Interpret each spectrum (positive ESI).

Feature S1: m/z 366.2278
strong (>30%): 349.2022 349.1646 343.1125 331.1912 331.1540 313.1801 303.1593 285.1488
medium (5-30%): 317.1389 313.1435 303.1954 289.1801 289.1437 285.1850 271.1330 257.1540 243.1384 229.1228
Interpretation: Likely formula C20H28O5 ([M+NH4]+, ion C20H32NO5+). RT 7.5 min.
Peak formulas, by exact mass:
  257.1540 C17H21O2+
  271.1330 C17H19O3+ (loss of C3H13NO2)
  285.1488 C18H21O3+ (loss of C2H11NO2)
  285.1850 C19H25O2+ (loss of CH7NO3)
  289.1437 C17H21O4+ (loss of C3H11NO)
  289.1801 C18H25O3+ (loss of C2H7NO2)
  303.1593 C18H23O4+ (loss of C2H9NO)
  303.1954 C19H27O3+ (loss of CH5NO2)
  313.1801 C20H25O3+ (loss of 2 H2O + NH3)
  331.1912 C20H27O4+ (loss of H2O + NH3)
  349.2022 C20H29O5+ (loss of NH3)

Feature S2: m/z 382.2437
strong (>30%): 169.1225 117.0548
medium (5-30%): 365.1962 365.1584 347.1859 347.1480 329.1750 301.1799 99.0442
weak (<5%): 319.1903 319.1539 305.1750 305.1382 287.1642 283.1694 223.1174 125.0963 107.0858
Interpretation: Likely formula C17H32O8 ([M+NH4]+, ion C17H36NO8+). RT 7.4 min.
Peak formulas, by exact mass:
  99.0442 C5H7O2+
  117.0548 C5H9O3+
  169.1225 C10H17O2+

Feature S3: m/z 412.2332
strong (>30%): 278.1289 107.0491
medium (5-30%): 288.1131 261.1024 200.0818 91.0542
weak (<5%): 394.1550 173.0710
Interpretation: Composition C21H34NO7+; not identified further. This scan alone may not settle the call. RT 7.8 min.

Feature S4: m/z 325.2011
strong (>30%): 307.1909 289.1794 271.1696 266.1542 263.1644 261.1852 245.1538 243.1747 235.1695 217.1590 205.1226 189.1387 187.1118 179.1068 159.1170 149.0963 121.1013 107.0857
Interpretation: Likely formula C18H28O5 ([M+H]+, ion C18H29O5+). RT 7.8 min.
Peak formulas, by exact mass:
  107.0857 C8H11+
  121.1013 C9H13+
  149.0963 C10H13O+
  159.1170 C12H15+
  179.1068 C11H15O2+
  205.1226 C13H17O2+
  217.1590 C15H21O+
  235.1695 C15H23O2+ (loss of C3H6O3)
  243.1747 C17H23O+ (loss of CH6O4)
  245.1538 C16H21O2+ (loss of C2H8O3)
  261.1852 C17H25O2+ (loss of CH2O2 + H2O)
  263.1644 C16H23O3+ (loss of C2H6O2)
  271.1696 C18H23O2+ (loss of 3 H2O)
  289.1794 C18H25O3+ (loss of 2 H2O)
  307.1909 C18H27O4+ (loss of H2O)

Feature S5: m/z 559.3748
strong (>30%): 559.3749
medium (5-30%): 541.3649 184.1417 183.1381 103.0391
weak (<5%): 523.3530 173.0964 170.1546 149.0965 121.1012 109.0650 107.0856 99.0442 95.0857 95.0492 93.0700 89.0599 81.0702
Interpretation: Ion formula probably C32H51N2O6+. RT 7.5 min.
Peak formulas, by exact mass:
  81.0702 C6H9+
  93.0700 C7H9+
  95.0492 C6H7O+
  95.0857 C7H11+
  99.0442 C5H7O2+
  103.0391 C4H7O3+
  107.0856 C8H11+
  109.0650 C7H9O+
  121.1012 C9H13+
  149.0965 C10H13O+
  170.1546 C10H20NO+
  173.0964 C12H13O+
  183.1381 C11H19O2+
  523.3530 C32H47N2O4+ (loss of 2 H2O)
  541.3649 C32H49N2O5+ (loss of H2O)
  559.3749 C32H51N2O6+ (precursor)

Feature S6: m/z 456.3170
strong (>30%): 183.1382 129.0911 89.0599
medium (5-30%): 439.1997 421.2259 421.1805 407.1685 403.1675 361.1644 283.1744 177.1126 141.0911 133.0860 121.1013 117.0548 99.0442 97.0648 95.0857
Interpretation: Ion formula probably C21H46NO9+. RT 7.3 min.
Peak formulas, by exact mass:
  89.0599 C4H9O2+
  95.0857 C7H11+
  97.0648 C6H9O+
  99.0442 C5H7O2+
  117.0548 C5H9O3+
  121.1013 C9H13+
  129.0911 C7H13O2+
  133.0860 C6H13O3+
  141.0911 C8H13O2+
  177.1126 C8H17O4+
  183.1382 C11H19O2+
  283.1744 C12H27O7+

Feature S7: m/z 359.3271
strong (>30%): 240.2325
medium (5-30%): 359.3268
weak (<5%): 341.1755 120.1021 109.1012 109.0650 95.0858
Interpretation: [M]+ of C20H43N2O3; a weak lead is CCCCCCCCCCCC(=O)NCCC[N+](C)(C)CC(O)CO or something close to it. Likely class: Fatty Acyls. RT 7.8 min.
Chance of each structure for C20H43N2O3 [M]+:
  CCCCCCCCCCCC(=O)NCCC[N+](C)(C)CC(O)CO: 53%
  none of these: 47%
Peak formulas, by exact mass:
  240.2325 C15H30NO+
  359.3268 C20H43N2O3+ (precursor)

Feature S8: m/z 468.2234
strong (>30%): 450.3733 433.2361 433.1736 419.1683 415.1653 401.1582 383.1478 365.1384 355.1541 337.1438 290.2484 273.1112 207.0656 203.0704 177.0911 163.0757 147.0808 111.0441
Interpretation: Composition C23H34NO9+; not identified further. RT 7.5 min.
Peak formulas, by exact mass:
  111.0441 C6H7O2+
  147.0808 C10H11O+
  163.0757 C10H11O2+
  177.0911 C11H13O2+
  203.0704 C12H11O3+
  207.0656 C11H11O4+
  290.2484 C19H32NO+
  337.1438 C21H21O4+
  355.1541 C21H23O5+
  365.1384 C22H21O5+

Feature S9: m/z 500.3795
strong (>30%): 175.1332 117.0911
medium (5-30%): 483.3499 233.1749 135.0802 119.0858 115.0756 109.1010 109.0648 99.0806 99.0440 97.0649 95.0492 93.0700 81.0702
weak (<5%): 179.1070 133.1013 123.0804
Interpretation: [M+NH4]+ of C24H50O9, probably PPG (8), CC(O)COC(C)COC(C)COC(C)COC(C)COC(C)COC(C)COC(C)CO. Likely class: Organooxygen compounds. RT 7.6 min.
Chance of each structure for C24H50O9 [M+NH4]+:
  PPG (8), CC(O)COC(C)COC(C)COC(C)COC(C)COC(C)COC(C)COC(C)CO: 71%
  OCCCOCCCOCCCOCCCOCCCOCCCOCCCOCCCO: 5%
  CC(O)COC(C)COC(C)COC(C)COCC(C)OCC(C)OCC(C)OCC(C)O: 4%
  none of these: 20%
Peak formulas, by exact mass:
  81.0702 C6H9+
  93.0700 C7H9+
  95.0492 C6H7O+
  97.0649 C6H9O+
  99.0440 C5H7O2+
  99.0806 C6H11O+
  109.0648 C7H9O+
  109.1010 C8H13+
  115.0756 C6H11O2+
  117.0911 C6H13O2+
  119.0858 C9H11+
  123.0804 C8H11O+
  133.1013 C10H13+
  135.0802 C9H11O+
  175.1332 C9H19O3+
  179.1070 C11H15O2+
  233.1749 C12H25O4+

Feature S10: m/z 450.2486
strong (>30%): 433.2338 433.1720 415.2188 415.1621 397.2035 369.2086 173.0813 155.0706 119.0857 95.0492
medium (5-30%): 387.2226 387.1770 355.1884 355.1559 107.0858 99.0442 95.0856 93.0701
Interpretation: Ion formula probably C24H36NO7+. RT 7.6 min.
Peak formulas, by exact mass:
  93.0701 C7H9+
  95.0492 C6H7O+
  95.0856 C7H11+
  99.0442 C5H7O2+
  107.0858 C8H11+
  119.0857 C9H11+
  155.0706 C8H11O3+
  173.0813 C8H13O4+

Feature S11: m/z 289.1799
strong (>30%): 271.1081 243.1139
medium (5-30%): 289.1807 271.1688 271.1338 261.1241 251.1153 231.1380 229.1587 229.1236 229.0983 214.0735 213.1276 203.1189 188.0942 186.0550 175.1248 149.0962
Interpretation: Ion formula probably C18H25O3+. RT 7.5 min.

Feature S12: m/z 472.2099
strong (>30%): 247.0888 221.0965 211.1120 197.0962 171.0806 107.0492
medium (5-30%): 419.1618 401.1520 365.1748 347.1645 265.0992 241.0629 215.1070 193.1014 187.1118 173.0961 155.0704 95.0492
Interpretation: Ion formula probably C23H35ClNO7+. RT 7.5 min.
Peak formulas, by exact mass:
  95.0492 C6H7O+
  107.0492 C7H7O+
  155.0704 C8H11O3+
  171.0806 C12H11O+
  173.0961 C12H13O+
  187.1118 C13H15O+
  193.1014 C15H13+
  197.0962 C14H13O+
  211.1120 C15H15O+
  215.1070 C14H15O2+
  221.0965 C16H13O+
  241.0629 C12H14ClO3+
  247.0888 C15H16ClO+
  265.0992 C15H18ClO2+
  347.1645 C20H26ClNO2+•
  365.1748 C20H28ClNO3+•
  401.1520 C23H26ClO4+ (loss of H9NO3)
  419.1618 C23H28ClO5+ (loss of 2 H2O + NH3)

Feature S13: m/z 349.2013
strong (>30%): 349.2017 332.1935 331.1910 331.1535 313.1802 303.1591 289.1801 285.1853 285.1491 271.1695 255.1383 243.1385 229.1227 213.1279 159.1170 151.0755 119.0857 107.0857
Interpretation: Likely formula C20H28O5 ([M+H]+, ion C20H29O5+). RT 7.6 min.
Peak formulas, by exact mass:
  107.0857 C8H11+
  119.0857 C9H11+
  151.0755 C9H11O2+
  159.1170 C12H15+
  213.1279 C15H17O+
  229.1227 C15H17O2+
  243.1385 C16H19O2+
  255.1383 C17H19O2+ (loss of C3H10O3)
  271.1695 C18H23O2+ (loss of C2H6O3)
  285.1491 C18H21O3+ (loss of C2H8O2)
  285.1853 C19H25O2+ (loss of CH2O2 + H2O)
  289.1801 C18H25O3+ (loss of C2H4O2)
  303.1591 C18H23O4+ (loss of C2H6O)
  313.1802 C20H25O3+ (loss of 2 H2O)
  331.1910 C20H27O4+ (loss of H2O)
  349.2017 C20H29O5+ (precursor)

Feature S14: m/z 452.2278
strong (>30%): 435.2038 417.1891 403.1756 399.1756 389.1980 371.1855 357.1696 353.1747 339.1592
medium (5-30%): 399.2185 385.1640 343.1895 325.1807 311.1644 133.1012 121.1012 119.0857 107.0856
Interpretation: Likely formula C23H30O8 ([M+NH4]+, ion C23H34NO8+). RT 7.3 min.
Peak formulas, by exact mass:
  107.0856 C8H11+
  119.0857 C9H11+
  121.1012 C9H13+
  133.1012 C10H13+
  311.1644 C20H23O3+
  325.1807 C21H25O3+
  339.1592 C21H23O4+
  353.1747 C22H25O4+ (loss of CH9NO4)
  357.1696 C21H25O5+ (loss of C2H9NO3)
  371.1855 C22H27O5+ (loss of CH7NO3)
  385.1640 C22H25O6+ (loss of CH9NO2)
  403.1756 C22H27O7+ (loss of CH7NO)

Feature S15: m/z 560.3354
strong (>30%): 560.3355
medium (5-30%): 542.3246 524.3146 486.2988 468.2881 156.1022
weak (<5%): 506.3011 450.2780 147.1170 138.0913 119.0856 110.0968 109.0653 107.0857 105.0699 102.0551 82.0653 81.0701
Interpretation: Mass differences fit H2O to 542.3246, 2 H2O to 524.3146. Formula candidates: C28H51NO8P+ (100% of fragment height); C33H47NNaO5+ (100% of fragment height). The first would be C28H50NO8P as [M+H]+. Under C28H51NO8P+: peaks explained: 542.3246 C28H49NO7P+, 524.3146 C28H47NO6P+, 486.2988 C25H45NO6P+, 468.2881 C25H43NO5P+, 450.2780 C25H41NO4P+, 156.1022 C8H14NO2+, 147.1170 C11H15+, 138.0913 C8H12NO+, 119.0856 C9H11+, 110.0968 C7H12N+, 109.0653 C7H9O+, 107.0857 C8H11+, 105.0699 C8H9+, 102.0551 C4H8NO2+, 82.0653 C5H8N+, 81.0701 C6H9+. RT 7.3 min.

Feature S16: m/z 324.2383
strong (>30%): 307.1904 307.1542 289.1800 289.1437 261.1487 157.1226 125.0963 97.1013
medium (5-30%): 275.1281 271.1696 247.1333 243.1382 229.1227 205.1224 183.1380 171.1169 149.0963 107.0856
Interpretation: Ion formula probably C15H34NO6+. Much of the strong signal is not assigned to this ion. RT 7.5 min.

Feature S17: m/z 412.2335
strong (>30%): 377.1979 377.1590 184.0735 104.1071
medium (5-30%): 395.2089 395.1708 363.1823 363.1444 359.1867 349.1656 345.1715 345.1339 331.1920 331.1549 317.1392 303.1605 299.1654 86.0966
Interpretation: Small ions: 104.1071 C5H14NO+, 86.0966 C5H12N+. Commonly read as 104.1071 (choline), though other structures fit. RT 7.3 min.

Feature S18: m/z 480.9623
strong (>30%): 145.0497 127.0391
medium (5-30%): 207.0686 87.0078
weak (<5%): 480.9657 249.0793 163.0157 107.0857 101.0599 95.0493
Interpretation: Small ions: 145.0497 C6H9O4+, 127.0391 C6H7O3+, 87.0078 C3H3O3+. RT 7.8 min.

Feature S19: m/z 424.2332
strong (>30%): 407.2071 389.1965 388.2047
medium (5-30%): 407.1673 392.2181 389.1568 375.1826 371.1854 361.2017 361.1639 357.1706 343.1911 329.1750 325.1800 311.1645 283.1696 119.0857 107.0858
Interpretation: Likely formula C22H30O7 ([M+NH4]+, ion C22H34NO7+). RT 7.7 min.
Peak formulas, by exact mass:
  107.0858 C8H11+
  119.0857 C9H11+
  283.1696 C19H23O2+
  311.1645 C20H23O3+
  325.1800 C21H25O3+ (loss of CH9NO4)
  329.1750 C20H25O4+ (loss of C2H9NO3)
  343.1911 C21H27O4+ (loss of CH7NO3)
  357.1706 C21H25O5+ (loss of CH9NO2)
  361.1639 C20H25O6+ (loss of C2H9NO)
  361.2017 C21H29O5+ (loss of CH5NO2)
  371.1854 C22H27O5+ (loss of 2 H2O + NH3)
  389.1965 C22H29O6+ (loss of H2O + NH3)
  407.2071 C22H31O7+ (loss of NH3)

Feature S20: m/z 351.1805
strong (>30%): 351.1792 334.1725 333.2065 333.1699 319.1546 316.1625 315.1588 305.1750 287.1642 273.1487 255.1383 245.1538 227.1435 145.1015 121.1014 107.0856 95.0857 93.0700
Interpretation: Likely formula C19H26O6 ([M+H]+, ion C19H27O6+). RT 7.7 min.
Peak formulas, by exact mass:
  93.0700 C7H9+
  95.0857 C7H11+
  107.0856 C8H11+
  121.1014 C9H13+
  145.1015 C11H13+
  227.1435 C16H19O+
  245.1538 C16H21O2+
  255.1383 C17H19O2+ (loss of C2H8O4)
  273.1487 C17H21O3+ (loss of C2H6O3)
  287.1642 C18H23O3+ (loss of CH2O2 + H2O)
  305.1750 C18H25O4+ (loss of CH2O2)
  315.1588 C19H23O4+ (loss of 2 H2O)
  319.1546 C18H23O5+ (loss of CH4O)
  333.1699 C19H25O5+ (loss of H2O)
  351.1792 C19H27O6+ (precursor)

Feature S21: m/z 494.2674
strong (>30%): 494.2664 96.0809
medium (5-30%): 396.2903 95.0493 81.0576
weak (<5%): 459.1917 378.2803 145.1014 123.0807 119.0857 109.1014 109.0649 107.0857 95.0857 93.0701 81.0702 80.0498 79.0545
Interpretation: Mass differences fit H3PO4 to 396.2903. Formula candidates: C26H41NO6P+ (92% of fragment height). The first would be C26H40NO6P as [M+H]+. Under C26H41NO6P+: peaks explained: 396.2903 C26H38NO2+, 119.0857 C9H11+, 107.0857 C8H11+, 96.0809 C6H10N+, 95.0493 C6H7O+. RT 7.5 min.

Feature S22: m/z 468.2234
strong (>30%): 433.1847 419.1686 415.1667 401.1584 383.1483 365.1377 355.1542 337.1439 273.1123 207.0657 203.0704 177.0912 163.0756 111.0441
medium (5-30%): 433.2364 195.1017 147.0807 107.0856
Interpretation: Likely formula C23H30O9 ([M+NH4]+, ion C23H34NO9+). RT 7.9 min.
Peak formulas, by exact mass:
  107.0856 C8H11+
  111.0441 C6H7O2+
  147.0807 C10H11O+
  163.0756 C10H11O2+
  177.0912 C11H13O2+
  195.1017 C11H15O3+
  203.0704 C12H11O3+
  207.0657 C11H11O4+
  273.1123 C16H17O4+
  337.1439 C21H21O4+
  355.1542 C21H23O5+
  365.1377 C22H21O5+
  383.1483 C22H23O6+ (loss of CH11NO3)
  433.1847 C23H29O8+ (loss of H2O + NH3)

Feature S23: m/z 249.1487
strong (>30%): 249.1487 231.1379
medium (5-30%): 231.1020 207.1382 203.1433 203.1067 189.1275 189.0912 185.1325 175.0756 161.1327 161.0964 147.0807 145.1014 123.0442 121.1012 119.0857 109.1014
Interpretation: Likely formula C15H20O3 ([M+H]+, ion C15H21O3+). RT 7.4 min.
Chance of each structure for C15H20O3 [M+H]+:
  parthenolide, C=C1C(=O)OC2C1CCC(C)=CCCC1(C)OC21: 45%
  CC1=CCCC2(C)OC2C(=O)C2C(C)=COC2C1: 6%
  none of these: 49%
Peak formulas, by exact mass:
  109.1014 C8H13+
  119.0857 C9H11+
  121.1012 C9H13+
  123.0442 C7H7O2+
  145.1014 C11H13+
  147.0807 C10H11O+
  161.0964 C11H13O+ (loss of C4H8O2)
  161.1327 C12H17+ (loss of C3H4O3)
  175.0756 C11H11O2+ (loss of C4H10O)
  185.1325 C14H17+ (loss of CH2O2 + H2O)
  189.0912 C12H13O2+ (loss of C3H8O)
  189.1275 C13H17O+ (loss of C2H4O2)
  203.1067 C13H15O2+ (loss of C2H6O)
  203.1433 C14H19O+ (loss of CH2O2)
  207.1382 C13H19O2+ (loss of C2H2O)
  231.1379 C15H19O2+ (loss of H2O)
  249.1487 C15H21O3+ (precursor)

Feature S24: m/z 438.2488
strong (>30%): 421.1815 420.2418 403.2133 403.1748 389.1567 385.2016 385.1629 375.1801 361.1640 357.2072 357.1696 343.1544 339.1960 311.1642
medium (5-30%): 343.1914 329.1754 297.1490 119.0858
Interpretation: Likely formula C23H32O7 ([M+NH4]+, ion C23H36NO7+). RT 7.4 min.
Peak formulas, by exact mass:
  119.0858 C9H11+
  311.1642 C20H23O3+
  329.1754 C20H25O4+
  339.1960 C22H27O3+ (loss of CH9NO4)
  343.1544 C20H23O5+ (loss of C3H13NO2)
  343.1914 C21H27O4+ (loss of C2H9NO3)
  357.1696 C21H25O5+ (loss of C2H11NO2)
  357.2072 C22H29O4+ (loss of CH7NO3)
  361.1640 C20H25O6+ (loss of C3H11NO)
  375.1801 C21H27O6+ (loss of C2H9NO)
  385.2016 C23H29O5+ (loss of 2 H2O + NH3)

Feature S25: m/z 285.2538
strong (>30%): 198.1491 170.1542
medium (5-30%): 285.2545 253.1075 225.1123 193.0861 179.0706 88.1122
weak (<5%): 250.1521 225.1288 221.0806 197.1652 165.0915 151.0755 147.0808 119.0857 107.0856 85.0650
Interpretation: Likely formula C16H32N2O2 ([M+H]+, ion C16H33N2O2+). RT 8.0 min.
Peak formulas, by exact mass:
  85.0650 C5H9O+
  88.1122 C5H14N+
  170.1542 C10H20NO+
  197.1652 C11H21N2O+ (loss of C5H12O)
  198.1491 C11H20NO2+ (loss of C5H13N)
  285.2545 C16H33N2O2+ (precursor)

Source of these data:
Source given for the study: Ocean Environmental Samples
Instrument: Q Exactive
Method: Q Exactive
Dataset: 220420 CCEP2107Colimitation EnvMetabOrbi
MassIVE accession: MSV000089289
